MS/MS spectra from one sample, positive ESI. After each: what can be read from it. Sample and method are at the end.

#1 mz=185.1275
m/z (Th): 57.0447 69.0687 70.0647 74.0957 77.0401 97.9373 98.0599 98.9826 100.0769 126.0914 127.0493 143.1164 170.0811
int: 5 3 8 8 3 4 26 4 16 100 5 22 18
label: [C2H5N2+] - [C4H8N+] [C4H12N+] - - [C5H8NO+ loss of C4H9NO] - - [C7H12NO+ loss of C2H5NO] [C5H7N2O2+ loss of C4H10] - -
Ion formula probably C9H17N2O2+. RT = 1.6 min.
Possible structures for C9H16N2O2 [M+H]+ (probability): N-[3-(2-oxopyrrolidin-1-yl)propyl]acetamide, CC(=O)NCCCN1CCCC1=O (49%) | something else (51%)

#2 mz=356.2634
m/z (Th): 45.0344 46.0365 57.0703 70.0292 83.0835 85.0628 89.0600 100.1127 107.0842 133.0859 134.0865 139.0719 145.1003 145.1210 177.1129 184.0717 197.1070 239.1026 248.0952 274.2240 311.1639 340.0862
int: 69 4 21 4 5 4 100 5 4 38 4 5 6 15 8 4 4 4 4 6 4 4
label: [C2H5O+] - [C4H9+] - - - [C4H9O2+] - - [C6H13O3+] - - [C11H13+] [C8H17O2+] [C8H17O4+] - - - - - - -
Tentatively CCCCOCCOCCOCCOCCOCCOCCO (C16H34O7, [M+NH4]+). Likely class: Organooxygen compounds. RT = 1.3 min.
Possible structures for C16H34O7 [M+NH4]+ (probability): CCCCOCCOCCOCCOCCOCCOCCO (68%) | something else (32%)

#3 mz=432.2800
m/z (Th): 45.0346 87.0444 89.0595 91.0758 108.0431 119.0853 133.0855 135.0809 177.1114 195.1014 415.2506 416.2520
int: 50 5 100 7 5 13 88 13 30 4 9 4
label: - [C4H7O2+] [C4H9O2+ (piece *CCOCCO)] [C4H11O2+ (piece *CCOCCO)] - [C9H11+] [C6H13O3+ (piece *CCOCCOCCO)] [C9H11O+] [C8H17O4+ (piece *CCOCCOCCOCCO)] - [C18H39O10+ loss of NH3] -
[M+NH4]+ of C18H38O10, probably Nonaethylene glycol, OCCOCCOCCOCCOCCOCCOCCOCCOCCO. Likely class: Organooxygen compounds. RT = 1.5 min.
Possible structures for C18H38O10 [M+NH4]+ (probability): Nonaethylene glycol, OCCOCCOCCOCCOCCOCCOCCOCCOCCO (84%) | something else (16%)

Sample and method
Organism or sample type: Homo sapiens
Mass spectrometer: 6545 Q-TOF LC/MS
Study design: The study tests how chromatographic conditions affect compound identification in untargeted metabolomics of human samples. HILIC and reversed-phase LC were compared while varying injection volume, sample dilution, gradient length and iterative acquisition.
Dose: 2 uL injection
Study: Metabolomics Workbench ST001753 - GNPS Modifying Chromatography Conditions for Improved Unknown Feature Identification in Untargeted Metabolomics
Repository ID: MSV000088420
